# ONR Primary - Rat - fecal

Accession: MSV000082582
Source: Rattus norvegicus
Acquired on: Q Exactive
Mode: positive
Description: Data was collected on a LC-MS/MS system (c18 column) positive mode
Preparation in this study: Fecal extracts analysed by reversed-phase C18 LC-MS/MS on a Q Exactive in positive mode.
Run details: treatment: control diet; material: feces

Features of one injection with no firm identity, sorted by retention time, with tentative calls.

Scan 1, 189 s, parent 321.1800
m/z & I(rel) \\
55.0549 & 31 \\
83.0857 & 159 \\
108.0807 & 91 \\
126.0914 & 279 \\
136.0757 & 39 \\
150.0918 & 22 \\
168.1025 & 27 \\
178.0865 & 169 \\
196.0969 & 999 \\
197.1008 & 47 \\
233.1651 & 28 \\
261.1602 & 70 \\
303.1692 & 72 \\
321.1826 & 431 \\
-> Peaks explained: 196.0969 C10H14NO3+, 178.0865 C10H12NO2+, 126.0914 C7H12NO+. Best ion formula, uncertain: C17H25N2O4+.

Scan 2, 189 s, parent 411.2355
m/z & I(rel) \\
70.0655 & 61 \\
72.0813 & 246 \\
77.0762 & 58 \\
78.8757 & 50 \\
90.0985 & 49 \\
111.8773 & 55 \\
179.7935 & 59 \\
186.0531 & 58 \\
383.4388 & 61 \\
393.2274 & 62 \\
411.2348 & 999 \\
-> Low-mass fragments fit 72.0813 C4H10N+, 70.0655 C4H8N+. Commonly read as 70.0655 (proline immonium), though other structures fit.

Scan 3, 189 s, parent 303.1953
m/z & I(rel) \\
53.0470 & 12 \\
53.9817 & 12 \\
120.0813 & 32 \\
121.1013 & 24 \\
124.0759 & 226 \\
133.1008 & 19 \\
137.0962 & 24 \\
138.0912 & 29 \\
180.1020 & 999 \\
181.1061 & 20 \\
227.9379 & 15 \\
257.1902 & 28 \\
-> Ion formula C19H27O3+; adduct and structure open. This scan alone may not settle the call. Some main peaks are unassigned, so the spectrum may be mixed.

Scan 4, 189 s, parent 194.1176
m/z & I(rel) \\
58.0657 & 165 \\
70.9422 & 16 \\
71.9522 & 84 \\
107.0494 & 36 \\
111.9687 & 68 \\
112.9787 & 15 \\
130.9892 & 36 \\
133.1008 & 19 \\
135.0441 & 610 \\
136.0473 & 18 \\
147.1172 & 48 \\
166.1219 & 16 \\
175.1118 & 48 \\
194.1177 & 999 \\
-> Neutral losses: C3H9N to 135.0441. Fragments: 135.0441 C8H7O2+, 58.0657 C3H8N+. Ion C11H16NO2+, likely [M]+ of C11H16NO2; structure open.
Ranked candidates for C11H16NO2 [M]+: (4-carboxyphenyl)methyl-trimethylazanium, C[N+](C)(C)Cc1ccc(C(=O)O)cc1, p=0.48 | (3-carboxyphenyl)methyl-trimethylazanium, C[N+](C)(C)Cc1cccc(C(=O)O)c1, p=0.03 | other, p=0.49

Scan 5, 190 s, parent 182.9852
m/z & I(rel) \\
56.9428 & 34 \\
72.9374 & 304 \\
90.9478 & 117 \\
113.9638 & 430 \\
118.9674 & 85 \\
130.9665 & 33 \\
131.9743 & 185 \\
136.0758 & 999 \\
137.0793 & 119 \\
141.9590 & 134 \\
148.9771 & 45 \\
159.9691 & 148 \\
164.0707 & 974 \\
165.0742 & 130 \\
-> Likely iron adduct ion: FeC5H7N2O2+. This scan alone may not settle the call.

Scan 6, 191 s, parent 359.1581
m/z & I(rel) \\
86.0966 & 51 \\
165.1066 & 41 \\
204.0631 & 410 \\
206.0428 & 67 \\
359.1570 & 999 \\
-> Ion C17H24N2NaO5+, likely [M+Na]+ of C17H24N2O5; structure open. This scan alone may not settle the call.

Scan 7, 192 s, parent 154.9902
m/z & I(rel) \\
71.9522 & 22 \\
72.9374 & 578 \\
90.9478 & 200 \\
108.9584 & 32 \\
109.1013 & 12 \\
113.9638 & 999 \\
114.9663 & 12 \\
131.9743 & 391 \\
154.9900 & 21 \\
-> Reads as inorganic or metal-containing ion.

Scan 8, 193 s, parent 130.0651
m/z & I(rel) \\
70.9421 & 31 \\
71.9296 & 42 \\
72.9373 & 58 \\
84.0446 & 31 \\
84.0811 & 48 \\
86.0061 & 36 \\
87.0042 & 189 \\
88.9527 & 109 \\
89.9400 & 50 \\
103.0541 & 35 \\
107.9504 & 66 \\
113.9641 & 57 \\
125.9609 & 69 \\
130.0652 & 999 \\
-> Neutral losses: HCN to 103.0541. Best ion formula, uncertain: C9H8N+. Another ion of the same compound would help confirm this.

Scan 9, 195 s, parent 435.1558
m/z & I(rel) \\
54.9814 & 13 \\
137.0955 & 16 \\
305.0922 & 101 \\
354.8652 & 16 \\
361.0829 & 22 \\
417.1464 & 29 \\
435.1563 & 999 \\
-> Neutral losses: H2O to 417.1464. Fragment formulas: 417.1464 C19H26N2NaO5S+, 361.0829 C15H18N2NaO5S+, 305.0922 C13H18N2NaO3S+. Best ion formula, uncertain: C19H28N2NaO6S+.

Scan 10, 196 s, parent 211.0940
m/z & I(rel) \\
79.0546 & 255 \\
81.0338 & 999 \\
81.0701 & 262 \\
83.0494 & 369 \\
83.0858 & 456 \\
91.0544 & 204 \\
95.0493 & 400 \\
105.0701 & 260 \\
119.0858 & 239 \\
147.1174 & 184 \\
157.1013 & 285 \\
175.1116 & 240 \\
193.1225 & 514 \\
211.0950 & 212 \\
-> Peaks explained: 83.0858 C6H11+, 81.0338 C5H5O+. Best ion formula, uncertain: C9H16NaO4+.
Ranked candidates for C9H16O4 [M+Na]+: Azelaic acid, O=C(O)CCCCCCCC(=O)O, p=0.27 | Suberic acid monomethyl ester, COC(=O)CCCCCCC(=O)O, p=0.04 | other, p=0.69

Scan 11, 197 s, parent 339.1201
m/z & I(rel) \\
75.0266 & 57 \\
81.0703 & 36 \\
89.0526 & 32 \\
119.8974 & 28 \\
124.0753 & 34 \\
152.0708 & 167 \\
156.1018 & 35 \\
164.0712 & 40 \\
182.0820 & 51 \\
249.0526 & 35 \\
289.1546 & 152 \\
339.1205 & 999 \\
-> Ion formula C18H20NaO5+; adduct and structure open. Another ion of the same compound would help confirm this.

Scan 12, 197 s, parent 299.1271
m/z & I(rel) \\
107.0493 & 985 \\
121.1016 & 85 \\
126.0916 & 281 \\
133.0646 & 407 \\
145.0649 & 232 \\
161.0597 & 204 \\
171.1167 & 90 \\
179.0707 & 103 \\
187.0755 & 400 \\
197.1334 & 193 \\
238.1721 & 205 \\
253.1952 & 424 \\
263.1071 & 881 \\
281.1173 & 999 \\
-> Neutral losses: H2O to 281.1173, 2 H2O to 263.1071. Peaks explained: 281.1173 C18H17O3+, 107.0493 C7H7O+. Tentatively Enterolactone, O=C1OCC(Cc2cccc(O)c2)C1Cc1cccc(O)c1 (C18H18O4, [M+H]+).
Ranked candidates for C18H18O4 [M+H]+: Enterolactone, O=C1OCC(Cc2cccc(O)c2)C1Cc1cccc(O)c1, p=0.60 | 4,5-bis[(3-hydroxyphenyl)methyl]oxolan-3-one, O=C1COC(Cc2cccc(O)c2)C1Cc1cccc(O)c1, p=0.03 | other, p=0.37

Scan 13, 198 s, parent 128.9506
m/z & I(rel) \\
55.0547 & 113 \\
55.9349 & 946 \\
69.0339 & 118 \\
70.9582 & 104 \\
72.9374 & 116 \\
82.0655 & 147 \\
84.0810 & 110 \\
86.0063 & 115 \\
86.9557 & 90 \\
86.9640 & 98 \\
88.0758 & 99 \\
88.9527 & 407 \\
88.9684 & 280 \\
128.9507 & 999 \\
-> Reads as inorganic or metal-containing ion.

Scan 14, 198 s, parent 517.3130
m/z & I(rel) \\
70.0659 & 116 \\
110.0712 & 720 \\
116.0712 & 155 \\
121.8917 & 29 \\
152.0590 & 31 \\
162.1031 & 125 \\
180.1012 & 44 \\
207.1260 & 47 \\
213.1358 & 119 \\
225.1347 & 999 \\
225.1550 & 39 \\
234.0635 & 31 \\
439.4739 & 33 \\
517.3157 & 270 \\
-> Low-mass fragments fit 116.0712 C5H10NO2+, 110.0712 C5H8N3+, 70.0659 C4H8N+. Commonly read as 110.0712 (histidine immonium), though other structures fit.

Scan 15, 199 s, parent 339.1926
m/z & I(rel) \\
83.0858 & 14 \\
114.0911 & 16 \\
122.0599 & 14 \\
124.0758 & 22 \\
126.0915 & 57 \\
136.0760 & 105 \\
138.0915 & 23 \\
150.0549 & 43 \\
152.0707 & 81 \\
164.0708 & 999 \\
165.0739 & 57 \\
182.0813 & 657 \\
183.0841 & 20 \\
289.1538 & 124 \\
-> Ion formula C20H28NaO3+; adduct and structure open. Another ion of the same compound would help confirm this. Some main peaks are unassigned, so the spectrum may be mixed.

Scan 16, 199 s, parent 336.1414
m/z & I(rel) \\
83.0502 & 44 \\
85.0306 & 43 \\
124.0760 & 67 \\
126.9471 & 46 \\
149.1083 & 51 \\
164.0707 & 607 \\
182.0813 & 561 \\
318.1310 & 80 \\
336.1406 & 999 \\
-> Neutral losses: H2O to 318.1310. Best ion formula, uncertain: C15H23NNaO6+. This scan alone may not settle the call.

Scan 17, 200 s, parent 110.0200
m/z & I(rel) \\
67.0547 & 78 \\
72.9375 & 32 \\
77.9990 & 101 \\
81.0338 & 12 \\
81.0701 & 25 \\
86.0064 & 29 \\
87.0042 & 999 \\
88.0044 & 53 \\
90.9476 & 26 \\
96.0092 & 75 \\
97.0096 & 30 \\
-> Likely magnesium adduct ion: MgC2H4N3O+. This scan alone may not settle the call.

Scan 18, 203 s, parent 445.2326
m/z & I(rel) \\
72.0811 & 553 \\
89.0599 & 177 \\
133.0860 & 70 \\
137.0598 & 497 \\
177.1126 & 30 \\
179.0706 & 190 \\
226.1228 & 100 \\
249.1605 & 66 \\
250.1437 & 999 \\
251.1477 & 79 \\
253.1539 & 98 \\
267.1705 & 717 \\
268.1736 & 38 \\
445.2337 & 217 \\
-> Assigned ions: 267.1705 C14H23N2O3+, 250.1437 C14H20NO3+, 137.0598 C8H9O2+, 72.0811 C4H10N+. Tentatively JBIR-94, COc1cc(CCC(=O)NCCCCNC(=O)CCc2ccc(O)c(OC)c2)ccc1O (C24H32N2O6, [M+H]+).
Ranked candidates for C24H32N2O6 [M+H]+: JBIR-94, COc1cc(CCC(=O)NCCCCNC(=O)CCc2ccc(O)c(OC)c2)ccc1O, p=0.69 | other, p=0.31

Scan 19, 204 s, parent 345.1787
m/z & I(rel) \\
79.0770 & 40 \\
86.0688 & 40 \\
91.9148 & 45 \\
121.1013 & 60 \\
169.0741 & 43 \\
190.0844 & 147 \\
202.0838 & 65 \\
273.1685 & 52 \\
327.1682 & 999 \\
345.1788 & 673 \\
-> Neutral losses: H2O to 327.1682. Low-mass fragments fit 121.1013 C9H13+. Candidate ion formulas, none certain: C17H26N2NaO4+ 0.09.

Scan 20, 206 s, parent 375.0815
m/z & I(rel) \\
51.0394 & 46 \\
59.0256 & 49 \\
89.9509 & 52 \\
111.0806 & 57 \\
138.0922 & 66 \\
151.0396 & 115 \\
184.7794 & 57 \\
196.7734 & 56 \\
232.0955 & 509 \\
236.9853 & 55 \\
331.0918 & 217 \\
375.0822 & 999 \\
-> Neutral losses: CO2 to 331.0918. Low-mass fragments fit 111.0806 C7H11O+.

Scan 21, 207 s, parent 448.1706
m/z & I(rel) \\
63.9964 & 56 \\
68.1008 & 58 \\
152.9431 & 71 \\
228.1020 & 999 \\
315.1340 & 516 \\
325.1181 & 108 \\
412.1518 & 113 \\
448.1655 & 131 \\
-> Candidate ion formulas, none certain: C21H26N3O8+ 0.56. Top candidate: [M+H]+ of C21H25N3O8. Assuming C21H26N3O8+: fragment formulas: 412.1518 C21H22N3O6+, 325.1181 C18H17N2O4+, 315.1340 C17H19N2O4+, 228.1020 C14H14NO2+.

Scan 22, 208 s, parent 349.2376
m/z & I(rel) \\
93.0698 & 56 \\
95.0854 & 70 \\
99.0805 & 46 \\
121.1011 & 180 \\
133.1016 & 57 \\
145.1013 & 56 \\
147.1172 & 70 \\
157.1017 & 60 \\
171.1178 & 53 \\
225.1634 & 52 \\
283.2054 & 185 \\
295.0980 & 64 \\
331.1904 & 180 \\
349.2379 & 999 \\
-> Fragment formulas: 283.2054 C20H27O+, 121.1011 C9H13+, 95.0854 C7H11+. Ion C21H33O4+, likely [M+H]+ of C21H32O4; structure open.
Ranked candidates for C21H32O4 [M+H]+: Alfadolone, CC12CC(=O)C3C(CCC4CC(O)CCC43C)C1CCC2C(=O)CO, p=0.47 | 17alpha,21-Dihydroxypregnenolone, CC12CCC(O)CC1=CCC1C2CCC2(C)C1CCC2(O)C(=O)CO, p=0.17 | CC12CCCCC1CCC1C2C2CC3(C(O)O2)C(C(=O)CO)CCC13, p=0.12 | CCC1C(=O)CC2C3CCC4CC(O)C5(O)CC4(CO5)C3CCC12C, p=0.05 | CC12CCC(O)CC1=CCC1C2C(=O)CC2(C)C1CCC2(O)CCO, p=0.05 | other, p=0.14

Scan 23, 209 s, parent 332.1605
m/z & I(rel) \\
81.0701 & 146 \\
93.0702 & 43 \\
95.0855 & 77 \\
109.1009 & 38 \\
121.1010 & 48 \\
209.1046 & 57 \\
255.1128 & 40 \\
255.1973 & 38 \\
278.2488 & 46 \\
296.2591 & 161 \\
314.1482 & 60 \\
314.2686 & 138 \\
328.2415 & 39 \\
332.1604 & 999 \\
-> Best ion formula, uncertain: C17H22N3O4+. This spectrum alone may not be enough to confirm it.

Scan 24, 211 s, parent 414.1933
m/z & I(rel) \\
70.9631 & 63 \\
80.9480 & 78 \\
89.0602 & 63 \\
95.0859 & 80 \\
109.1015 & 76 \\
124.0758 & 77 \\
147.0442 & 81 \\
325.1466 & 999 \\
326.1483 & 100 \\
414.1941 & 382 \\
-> Low-mass fragments fit 124.0758 C7H10NO+, 109.1015 C8H13+, 95.0859 C7H11+, 89.0602 C4H9O2+.

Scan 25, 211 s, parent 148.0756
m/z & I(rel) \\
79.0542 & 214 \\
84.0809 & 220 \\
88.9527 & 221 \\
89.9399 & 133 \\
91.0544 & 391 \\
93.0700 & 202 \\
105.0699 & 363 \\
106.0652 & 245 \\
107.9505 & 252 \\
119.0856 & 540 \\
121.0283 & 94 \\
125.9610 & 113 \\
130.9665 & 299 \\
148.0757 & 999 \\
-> Neutral losses: C2H2O to 106.0652, HNCO to 105.0699. Peaks explained: 106.0652 C7H8N+, 105.0699 C8H9+, 91.0544 C7H7+. Ion formula C9H10NO+; adduct and structure open.

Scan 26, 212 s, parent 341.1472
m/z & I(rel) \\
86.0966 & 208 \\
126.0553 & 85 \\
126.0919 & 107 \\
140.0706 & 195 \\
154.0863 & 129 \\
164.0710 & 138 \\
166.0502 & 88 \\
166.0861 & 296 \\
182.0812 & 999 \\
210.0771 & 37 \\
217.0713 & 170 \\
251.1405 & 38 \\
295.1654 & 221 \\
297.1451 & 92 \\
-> Ion C17H22N2NaO4+, likely [M+Na]+ of C17H22N2O4; structure open. Another ion of the same compound would help confirm this.

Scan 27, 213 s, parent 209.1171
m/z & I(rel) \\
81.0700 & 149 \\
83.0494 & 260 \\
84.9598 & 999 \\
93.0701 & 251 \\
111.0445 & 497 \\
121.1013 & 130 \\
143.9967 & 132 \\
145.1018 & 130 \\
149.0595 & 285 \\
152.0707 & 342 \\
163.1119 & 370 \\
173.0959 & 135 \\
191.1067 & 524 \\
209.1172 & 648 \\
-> Neutral losses: H2O to 191.1067, 2 H2O to 173.0959, CH2O2 to 163.1119, CH2O2 + H2O to 145.1018. Fragment formulas: 191.1067 C12H15O2+, 163.1119 C11H15O+, 149.0595 C9H9O2+, 111.0445 C6H7O2+. Ion formula C12H17O3+; adduct and structure open.

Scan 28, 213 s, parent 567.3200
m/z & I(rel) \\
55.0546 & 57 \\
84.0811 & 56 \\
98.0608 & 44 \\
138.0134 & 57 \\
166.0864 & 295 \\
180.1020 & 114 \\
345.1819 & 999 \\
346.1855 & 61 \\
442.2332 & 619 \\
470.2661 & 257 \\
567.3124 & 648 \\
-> Low-mass fragments fit 84.0811 C5H10N+, 55.0546 C4H7+.

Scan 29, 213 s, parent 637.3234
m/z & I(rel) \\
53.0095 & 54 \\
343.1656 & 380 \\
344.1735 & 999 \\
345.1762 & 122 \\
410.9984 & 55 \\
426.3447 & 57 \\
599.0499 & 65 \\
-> Ion C34H45N4O8+, likely [2M+H]+ of C17H22N2O4; structure open. Another ion of the same compound would help confirm this.
